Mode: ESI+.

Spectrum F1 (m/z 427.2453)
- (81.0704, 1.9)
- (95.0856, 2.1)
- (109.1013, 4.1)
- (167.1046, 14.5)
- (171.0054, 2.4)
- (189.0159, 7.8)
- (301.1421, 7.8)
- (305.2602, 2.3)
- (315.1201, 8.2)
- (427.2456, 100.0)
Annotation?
Low-mass fragments fit 109.1013 C8H13+, 95.0856 C7H11+, 81.0704 C6H9+. Eluted at 403 s.

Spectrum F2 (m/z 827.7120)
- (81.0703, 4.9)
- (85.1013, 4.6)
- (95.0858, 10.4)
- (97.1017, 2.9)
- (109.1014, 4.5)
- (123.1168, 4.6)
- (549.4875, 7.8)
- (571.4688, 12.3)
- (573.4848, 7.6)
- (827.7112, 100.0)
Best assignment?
Best ion formula, uncertain: C51H96NaO6+. Eluted at 613 s.
Peak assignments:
81.0703 C6H9+
85.1013 C6H13+
95.0858 C7H11+
97.1017 C7H13+
109.1014 C8H13+
123.1168 C9H15+
571.4688 C35H64NaO4+
573.4848 C35H66NaO4+
827.7112 C51H96NaO6+ (precursor)

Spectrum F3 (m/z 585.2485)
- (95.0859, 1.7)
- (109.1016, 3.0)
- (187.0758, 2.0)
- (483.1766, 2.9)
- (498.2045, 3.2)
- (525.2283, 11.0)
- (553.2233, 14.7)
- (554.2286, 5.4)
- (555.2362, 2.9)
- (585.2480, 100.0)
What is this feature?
Precursor loses CH2O to 555.2362, CH4O to 553.2233, C2H4O2 to 525.2283. Formula candidates: C35H37O8+, score 0.67. If right, neutral C35H36O8, [M+H]+. Assuming C35H37O8+: main product ions: 555.2362 C34H35O7+, 553.2233 C34H33O7+, 525.2283 C33H33O6+, 187.0758 C12H11O2+, 109.1016 C8H13+, 95.0859 C7H11+. Eluted at 513 s.

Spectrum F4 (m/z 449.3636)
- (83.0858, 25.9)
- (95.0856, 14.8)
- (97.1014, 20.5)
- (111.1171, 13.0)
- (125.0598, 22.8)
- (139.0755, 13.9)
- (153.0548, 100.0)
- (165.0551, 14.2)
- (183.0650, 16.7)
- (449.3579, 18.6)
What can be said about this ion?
Best ion formula, uncertain: C28H49O4+. Eluted at 533 s.
Peak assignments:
83.0858 C6H11+
95.0856 C7H11+
97.1014 C7H13+
111.1171 C8H15+
125.0598 C7H9O2+
139.0755 C8H11O2+
153.0548 C8H9O3+
165.0551 C9H9O3+
183.0650 C9H11O4+
449.3579 C28H49O4+ (precursor)

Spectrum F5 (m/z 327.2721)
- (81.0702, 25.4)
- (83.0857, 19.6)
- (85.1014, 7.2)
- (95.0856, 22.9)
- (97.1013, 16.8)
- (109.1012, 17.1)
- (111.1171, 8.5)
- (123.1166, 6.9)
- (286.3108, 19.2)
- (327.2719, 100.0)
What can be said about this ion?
Low-mass fragments fit 123.1166 C9H15+, 111.1171 C8H15+, 109.1012 C8H13+, 97.1013 C7H13+, 95.0856 C7H11+, 85.1014 C6H13+, 83.0857 C6H11+, 81.0702 C6H9+. Eluted at 475 s.

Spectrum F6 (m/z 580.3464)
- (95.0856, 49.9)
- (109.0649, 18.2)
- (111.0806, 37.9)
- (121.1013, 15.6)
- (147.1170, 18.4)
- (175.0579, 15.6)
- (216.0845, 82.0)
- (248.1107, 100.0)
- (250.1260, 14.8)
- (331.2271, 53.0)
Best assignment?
Low-mass fragments fit 147.1170 C11H15+, 121.1013 C9H13+, 111.0806 C7H11O+, 109.0649 C7H9O+, 95.0856 C7H11+. Formula candidates: C35H50NO4S+, score 0.08. Eluted at 447 s.

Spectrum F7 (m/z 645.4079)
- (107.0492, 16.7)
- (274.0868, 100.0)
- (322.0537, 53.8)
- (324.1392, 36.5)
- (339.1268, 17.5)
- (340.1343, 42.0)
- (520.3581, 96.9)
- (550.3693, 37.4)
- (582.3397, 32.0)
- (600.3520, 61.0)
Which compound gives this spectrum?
Precursor loses C2H7N to 600.3520. Low-mass fragments fit 107.0492 C7H7O+. Eluted at 508 s.

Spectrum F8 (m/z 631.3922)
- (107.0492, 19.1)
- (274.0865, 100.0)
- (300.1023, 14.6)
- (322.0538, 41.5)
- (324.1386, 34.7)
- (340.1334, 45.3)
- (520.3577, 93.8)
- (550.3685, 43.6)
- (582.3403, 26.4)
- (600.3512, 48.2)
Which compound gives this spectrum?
Precursor loses CH5N to 600.3512. Low-mass fragments fit 107.0492 C7H7O+. Eluted at 507 s.

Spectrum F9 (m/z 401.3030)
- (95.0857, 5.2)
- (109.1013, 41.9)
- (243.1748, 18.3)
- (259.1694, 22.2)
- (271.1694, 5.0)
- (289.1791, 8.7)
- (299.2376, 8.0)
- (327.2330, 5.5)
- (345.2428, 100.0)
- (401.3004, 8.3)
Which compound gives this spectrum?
Likely formula C26H40O3 ([M+H]+, ion C26H41O3+). Eluted at 477 s.
Peak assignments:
95.0857 C7H11+
109.1013 C8H13+
243.1748 C17H23O+ (loss of C9H18O2)
259.1694 C17H23O2+ (loss of C9H18O)
271.1694 C18H23O2+ (loss of C8H18O)
289.1791 C18H25O3+ (loss of C8H16)
299.2376 C21H31O+ (loss of C5H10O2)
327.2330 C22H31O2+ (loss of C4H10O)
345.2428 C22H33O3+ (loss of C4H8)

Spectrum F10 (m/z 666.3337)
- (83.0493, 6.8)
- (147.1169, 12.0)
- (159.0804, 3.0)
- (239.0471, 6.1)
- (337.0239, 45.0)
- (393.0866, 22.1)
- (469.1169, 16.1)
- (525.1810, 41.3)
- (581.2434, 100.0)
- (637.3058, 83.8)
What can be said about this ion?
Low-mass fragments fit 147.1169 C11H15+, 83.0493 C5H7O+. Eluted at 439 s.

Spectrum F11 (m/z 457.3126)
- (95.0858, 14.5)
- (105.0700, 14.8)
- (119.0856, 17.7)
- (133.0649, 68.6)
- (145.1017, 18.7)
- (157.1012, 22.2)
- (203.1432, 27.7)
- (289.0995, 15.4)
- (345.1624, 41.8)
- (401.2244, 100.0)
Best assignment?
Likely formula C32H40O2 ([M+H]+, ion C32H41O2+). Class: Prenol lipids. Eluted at 494 s.
Ranked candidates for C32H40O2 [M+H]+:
CC(C=CC=C(C)C=CC=O)=CC=CC=C(C)C=CC=C(C)C=CC1=C(C)C(=O)CCC1(C)C (in silico) (21%)
something else (79%)
Peak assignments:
95.0858 C7H11+
105.0700 C8H9+
119.0856 C9H11+
133.0649 C9H9O+
145.1017 C11H13+
157.1012 C12H13+
203.1432 C14H19O+

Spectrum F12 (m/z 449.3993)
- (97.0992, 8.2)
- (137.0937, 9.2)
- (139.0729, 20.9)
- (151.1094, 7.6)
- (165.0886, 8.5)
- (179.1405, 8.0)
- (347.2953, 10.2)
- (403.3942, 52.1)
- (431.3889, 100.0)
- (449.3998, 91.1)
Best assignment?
Precursor loses H2O to 431.3889, CH2O2 to 403.3942. Formula candidates: C29H53O3+, score 0.94. If right, neutral C29H52O3, [M+H]+. Assuming C29H53O3+: main product ions: 431.3889 C29H51O2+, 403.3942 C28H51O+, 347.2953 C23H39O2+. Eluted at 596 s.

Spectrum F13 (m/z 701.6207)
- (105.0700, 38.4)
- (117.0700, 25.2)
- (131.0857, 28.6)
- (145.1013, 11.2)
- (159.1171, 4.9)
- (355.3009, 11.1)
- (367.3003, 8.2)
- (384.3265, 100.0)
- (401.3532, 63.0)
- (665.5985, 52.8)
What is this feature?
Tentatively CCCCCCC(O)CCCCCCCCCCC(=O)NCc1cccc(CNC(=O)CCCCCCCCCCC(O)CCCCCC)c1 or a related isomer (C44H80N2O4, [M+H]+). Class: Fatty Acyls. Eluted at 530 s.
Ranked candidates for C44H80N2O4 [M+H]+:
CCCCCCC(O)CCCCCCCCCCC(=O)NCc1cccc(CNC(=O)CCCCCCCCCCC(O)CCCCCC)c1 (53%)
something else (47%)
Peak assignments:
105.0700 C8H9+
117.0700 C9H9+
131.0857 C10H11+
145.1013 C11H13+
159.1171 C12H15+
355.3009 C25H39O+
367.3003 C26H39O+
384.3265 C26H42NO+
401.3532 C26H45N2O+
665.5985 C44H77N2O2+ (loss of 2 H2O)

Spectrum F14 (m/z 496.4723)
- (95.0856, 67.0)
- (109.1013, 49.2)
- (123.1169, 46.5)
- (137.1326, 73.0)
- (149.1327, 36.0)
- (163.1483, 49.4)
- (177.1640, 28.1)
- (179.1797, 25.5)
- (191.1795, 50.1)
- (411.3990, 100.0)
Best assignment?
Best ion formula, uncertain: C31H62NO3+. Eluted at 483 s.
Peak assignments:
95.0856 C7H11+
109.1013 C8H13+
123.1169 C9H15+
137.1326 C10H17+
149.1327 C11H17+
163.1483 C12H19+
177.1640 C13H21+
179.1797 C13H23+
191.1795 C14H23+
411.3990 C30H51+ (loss of CH11NO3)

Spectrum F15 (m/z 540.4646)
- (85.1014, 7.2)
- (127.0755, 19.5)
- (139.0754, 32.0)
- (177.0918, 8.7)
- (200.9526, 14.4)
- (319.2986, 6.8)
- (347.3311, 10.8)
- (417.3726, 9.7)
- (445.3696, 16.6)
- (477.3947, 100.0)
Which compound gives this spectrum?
Low-mass fragments fit 127.0755 C7H11O2+, 85.1014 C6H13+. Formula candidates: C32H62NO5+, score 0.44. Eluted at 534 s.

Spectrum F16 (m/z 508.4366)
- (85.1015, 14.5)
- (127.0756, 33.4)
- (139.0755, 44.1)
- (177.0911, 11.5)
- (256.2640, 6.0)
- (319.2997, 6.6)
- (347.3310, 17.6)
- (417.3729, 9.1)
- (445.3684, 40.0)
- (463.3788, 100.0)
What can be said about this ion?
Best ion formula, uncertain: C31H58NO4+. Eluted at 563 s.
Peak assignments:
85.1015 C6H13+
127.0756 C7H11O2+
139.0755 C8H11O2+
177.0911 C11H13O2+
256.2640 C16H34NO+
319.2997 C22H39O+ (loss of C9H19NO3)
347.3310 C24H43O+ (loss of C7H15NO3)
417.3729 C28H49O2+ (loss of C3H9NO2)
445.3684 C29H49O3+ (loss of C2H9NO)
463.3788 C29H51O4+ (loss of C2H7N)

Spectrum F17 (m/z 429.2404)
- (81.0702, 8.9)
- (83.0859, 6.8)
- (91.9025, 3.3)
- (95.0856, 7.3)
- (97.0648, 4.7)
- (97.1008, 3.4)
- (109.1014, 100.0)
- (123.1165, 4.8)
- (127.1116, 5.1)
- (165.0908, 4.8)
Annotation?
Formula candidates: C22H38O6P+, score 0.62; C24H33N2O5+, score 0.16; C27H34NaO3+, score 0.14. If right, neutral C22H37O6P, [M+H]+. Assuming C22H38O6P+: fragment formulas: 165.0908 C10H13O2+, 127.1116 C8H15O+, 123.1165 C9H15+, 109.1014 C8H13+, 97.0648 C6H9O+, 95.0856 C7H11+, 83.0859 C6H11+, 81.0702 C6H9+. Eluted at 544 s.

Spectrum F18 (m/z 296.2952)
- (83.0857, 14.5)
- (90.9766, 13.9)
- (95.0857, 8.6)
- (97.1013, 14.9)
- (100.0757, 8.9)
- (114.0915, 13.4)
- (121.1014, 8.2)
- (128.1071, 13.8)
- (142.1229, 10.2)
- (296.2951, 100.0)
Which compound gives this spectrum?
Composition C19H38NO+; not identified further. Eluted at 433 s.
Peak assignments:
83.0857 C6H11+
95.0857 C7H11+
97.1013 C7H13+ (loss of C12H25NO)
100.0757 C5H10NO+ (loss of C14H28)
114.0915 C6H12NO+ (loss of C13H26)
121.1014 C9H13+ (loss of C10H25NO)
128.1071 C7H14NO+ (loss of C12H24)
142.1229 C8H16NO+ (loss of C11H22)
296.2951 C19H38NO+ (precursor)

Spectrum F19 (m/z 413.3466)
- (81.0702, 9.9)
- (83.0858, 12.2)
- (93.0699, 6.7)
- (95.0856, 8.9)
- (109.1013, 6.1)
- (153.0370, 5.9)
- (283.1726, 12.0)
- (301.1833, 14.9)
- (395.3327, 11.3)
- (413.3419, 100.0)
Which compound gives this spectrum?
Low-mass fragments fit 109.1013 C8H13+, 95.0856 C7H11+, 93.0699 C7H9+, 83.0858 C6H11+, 81.0702 C6H9+. Eluted at 511 s.

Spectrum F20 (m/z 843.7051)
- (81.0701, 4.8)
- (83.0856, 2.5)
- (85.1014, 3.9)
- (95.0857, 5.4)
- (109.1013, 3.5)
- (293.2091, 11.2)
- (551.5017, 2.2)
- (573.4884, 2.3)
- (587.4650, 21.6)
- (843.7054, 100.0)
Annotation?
Best ion formula, uncertain: C51H96NaO7+. Eluted at 633 s.
Peak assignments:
81.0701 C6H9+
83.0856 C6H11+
85.1014 C6H13+
95.0857 C7H11+
109.1013 C8H13+
293.2091 C16H30NaO3+
587.4650 C35H64NaO5+
843.7054 C51H96NaO7+ (precursor)

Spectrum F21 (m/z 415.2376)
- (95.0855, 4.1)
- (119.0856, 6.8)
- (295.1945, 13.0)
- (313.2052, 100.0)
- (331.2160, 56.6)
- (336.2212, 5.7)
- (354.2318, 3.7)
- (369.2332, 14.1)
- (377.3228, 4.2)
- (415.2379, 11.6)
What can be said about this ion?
Precursor loses CH2O2 to 369.2332. Formula candidates: C27H31N2O2+, score 0.61; C19H35N4O4S+, score 0.13. If right, neutral C27H30N2O2, [M+H]+. Assuming C27H31N2O2+: assigned ions: 369.2332 C26H29N2+, 331.2160 C23H27N2+, 119.0856 C9H11+, 95.0855 C7H11+. Eluted at 404 s.

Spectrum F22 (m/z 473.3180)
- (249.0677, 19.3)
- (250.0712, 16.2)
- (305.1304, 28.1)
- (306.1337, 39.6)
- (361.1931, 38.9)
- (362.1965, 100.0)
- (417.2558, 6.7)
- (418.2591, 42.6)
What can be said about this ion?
Composition C29H46O3P+; not identified further. A better scan would help confirm this. Some main peaks are unassigned, so the spectrum may be mixed. Eluted at 544 s.

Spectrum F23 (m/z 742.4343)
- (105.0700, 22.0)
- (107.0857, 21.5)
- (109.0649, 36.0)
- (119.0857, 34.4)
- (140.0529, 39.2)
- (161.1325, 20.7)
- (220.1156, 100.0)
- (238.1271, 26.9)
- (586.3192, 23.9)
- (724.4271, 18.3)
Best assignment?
Low-mass fragments fit 161.1325 C12H17+, 119.0857 C9H11+, 109.0649 C7H9O+, 107.0857 C8H11+, 105.0700 C8H9+. Formula candidates: C42H64NO8S+, score 0.41. Eluted at 482 s.

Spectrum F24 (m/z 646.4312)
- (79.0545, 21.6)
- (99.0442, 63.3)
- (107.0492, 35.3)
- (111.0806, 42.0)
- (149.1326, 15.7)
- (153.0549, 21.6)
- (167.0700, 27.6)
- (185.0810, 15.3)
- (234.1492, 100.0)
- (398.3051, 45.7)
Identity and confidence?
Formula candidates: C37H60NO8+, score 0.65. Assuming C37H60NO8+: assigned ions: 398.3051 C26H40NO2+, 234.1492 C14H20NO2+, 185.0810 C9H13O4+, 167.0700 C9H11O3+, 153.0549 C8H9O3+, 149.1326 C11H17+, 111.0806 C7H11O+, 107.0492 C7H7O+, 99.0442 C5H7O2+, 79.0545 C6H7+. Eluted at 531 s.

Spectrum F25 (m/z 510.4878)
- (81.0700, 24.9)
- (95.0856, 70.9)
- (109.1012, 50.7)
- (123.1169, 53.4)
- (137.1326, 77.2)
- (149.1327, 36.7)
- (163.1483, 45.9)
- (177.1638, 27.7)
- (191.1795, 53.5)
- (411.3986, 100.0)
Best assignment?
Formula candidates: C32H64NO3+, score 0.87. Assuming C32H64NO3+: fragment formulas: 411.3986 C30H51+, 191.1795 C14H23+, 177.1638 C13H21+, 163.1483 C12H19+, 149.1327 C11H17+, 137.1326 C10H17+, 123.1169 C9H15+, 109.1012 C8H13+, 95.0856 C7H11+, 81.0700 C6H9+. Eluted at 484 s.

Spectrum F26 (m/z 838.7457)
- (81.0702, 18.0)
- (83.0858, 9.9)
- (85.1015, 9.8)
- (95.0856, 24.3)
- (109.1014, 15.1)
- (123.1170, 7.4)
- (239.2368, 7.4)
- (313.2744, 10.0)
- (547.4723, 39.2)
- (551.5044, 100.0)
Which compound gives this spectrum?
Best ion formula, uncertain: C51H100NO7+. Eluted at 587 s.
Peak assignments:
81.0702 C6H9+
83.0858 C6H11+
85.1015 C6H13+
95.0856 C7H11+
109.1014 C8H13+
123.1170 C9H15+
239.2368 C16H31O+
313.2744 C19H37O3+
551.5044 C35H67O4+

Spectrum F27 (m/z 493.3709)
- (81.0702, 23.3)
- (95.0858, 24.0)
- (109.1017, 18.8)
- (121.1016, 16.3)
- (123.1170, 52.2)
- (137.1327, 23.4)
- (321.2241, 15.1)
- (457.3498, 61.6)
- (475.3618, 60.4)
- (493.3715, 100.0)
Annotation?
Precursor loses H2O to 475.3618, 2 H2O to 457.3498. Low-mass fragments fit 137.1327 C10H17+, 123.1170 C9H15+, 121.1016 C9H13+, 109.1017 C8H13+, 95.0858 C7H11+, 81.0702 C6H9+. Formula candidates: C30H53O3S+, score 0.42. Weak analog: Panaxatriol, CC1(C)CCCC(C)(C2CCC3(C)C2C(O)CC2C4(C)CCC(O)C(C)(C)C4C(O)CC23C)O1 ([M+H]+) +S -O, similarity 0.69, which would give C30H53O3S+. Eluted at 510 s.

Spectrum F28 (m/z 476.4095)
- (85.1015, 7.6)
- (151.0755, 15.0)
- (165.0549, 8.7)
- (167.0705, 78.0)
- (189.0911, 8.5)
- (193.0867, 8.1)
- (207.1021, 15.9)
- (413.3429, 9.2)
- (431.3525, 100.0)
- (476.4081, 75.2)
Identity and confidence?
Precursor loses C2H7N to 431.3525. Formula candidates: C30H54NO3+, score 0.84. If right, neutral C30H53NO3, [M+H]+. Assuming C30H54NO3+: fragment formulas: 431.3525 C28H47O3+, 413.3429 C28H45O2+, 207.1021 C12H15O3+, 193.0867 C11H13O3+, 189.0911 C12H13O2+, 167.0705 C9H11O3+, 165.0549 C9H9O3+, 151.0755 C9H11O2+, 85.1015 C6H13+. Eluted at 629 s.

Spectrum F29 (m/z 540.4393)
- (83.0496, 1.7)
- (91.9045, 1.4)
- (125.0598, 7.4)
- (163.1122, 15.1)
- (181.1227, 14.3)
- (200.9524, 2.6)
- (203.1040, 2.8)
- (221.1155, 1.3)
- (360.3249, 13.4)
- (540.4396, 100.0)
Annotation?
Low-mass fragments fit 163.1122 C11H15O+, 125.0598 C7H9O2+, 83.0496 C5H7O+. Eluted at 591 s.

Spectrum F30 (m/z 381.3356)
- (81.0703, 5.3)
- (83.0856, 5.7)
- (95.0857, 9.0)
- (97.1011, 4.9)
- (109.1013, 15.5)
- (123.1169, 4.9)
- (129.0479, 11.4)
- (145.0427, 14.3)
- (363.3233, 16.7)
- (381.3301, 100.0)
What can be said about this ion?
Low-mass fragments fit 123.1169 C9H15+, 109.1013 C8H13+, 97.1011 C7H13+, 95.0857 C7H11+, 83.0856 C6H11+, 81.0703 C6H9+. Eluted at 425 s.

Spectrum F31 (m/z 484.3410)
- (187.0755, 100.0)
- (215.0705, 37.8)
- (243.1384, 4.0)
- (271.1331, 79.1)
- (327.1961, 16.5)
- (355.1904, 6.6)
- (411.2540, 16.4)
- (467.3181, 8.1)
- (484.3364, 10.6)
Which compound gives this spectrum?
Formula candidates: C30H46NO4+, score 0.59. Assuming C30H46NO4+: main product ions: 467.3181 C30H43O4+, 411.2540 C26H35O4+, 355.1904 C22H27O4+, 327.1961 C21H27O3+, 271.1331 C17H19O3+, 215.0705 C13H11O3+, 187.0755 C12H11O2+. Eluted at 512 s.

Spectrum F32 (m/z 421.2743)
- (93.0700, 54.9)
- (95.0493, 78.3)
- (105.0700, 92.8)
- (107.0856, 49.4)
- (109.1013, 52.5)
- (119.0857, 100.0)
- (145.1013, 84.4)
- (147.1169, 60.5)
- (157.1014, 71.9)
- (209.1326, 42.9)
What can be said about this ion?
Best ion formula, uncertain: C28H37O3+. Eluted at 425 s.
Peak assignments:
93.0700 C7H9+
95.0493 C6H7O+
105.0700 C8H9+
107.0856 C8H11+
109.1013 C8H13+
119.0857 C9H11+
145.1013 C11H13+
147.1169 C11H15+
157.1014 C12H13+
209.1326 C16H17+

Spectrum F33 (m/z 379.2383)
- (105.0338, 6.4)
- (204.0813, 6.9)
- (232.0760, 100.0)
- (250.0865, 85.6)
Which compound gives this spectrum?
C24H27NO2, seen as [M+NH4]+; assigned to Octocrylene, CCCCC(CC)COC(=O)C(C#N)=C(c1ccccc1)c1ccccc1. Some main peaks are unassigned, so the spectrum may be mixed. Eluted at 417 s.

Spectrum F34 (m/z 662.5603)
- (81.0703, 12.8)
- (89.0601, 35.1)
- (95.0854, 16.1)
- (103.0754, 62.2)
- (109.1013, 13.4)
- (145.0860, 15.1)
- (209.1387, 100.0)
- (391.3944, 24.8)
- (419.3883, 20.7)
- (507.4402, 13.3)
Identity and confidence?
Formula candidates: C36H77N3O5P+, score 0.52. Assuming C36H77N3O5P+: assigned ions: 391.3944 C27H51O+, 109.1013 C8H13+, 103.0754 C5H11O2+, 95.0854 C7H11+, 81.0703 C6H9+. Eluted at 594 s.

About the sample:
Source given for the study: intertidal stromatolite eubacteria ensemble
Instrument: Q Exactive
Study design: Stromatolite samples from an intertidal pool were profiled by LC-MS/MS for natural products. Four subsamples (flags) were extracted, and one bulk extract was separated into C18 flash chromatography fractions.
Preparation in this study: Stromatolite extracts and Combiflash C18 fractions analysed by LC-MS/MS on a Q Exactive.
Setting: intertidal pool
Project: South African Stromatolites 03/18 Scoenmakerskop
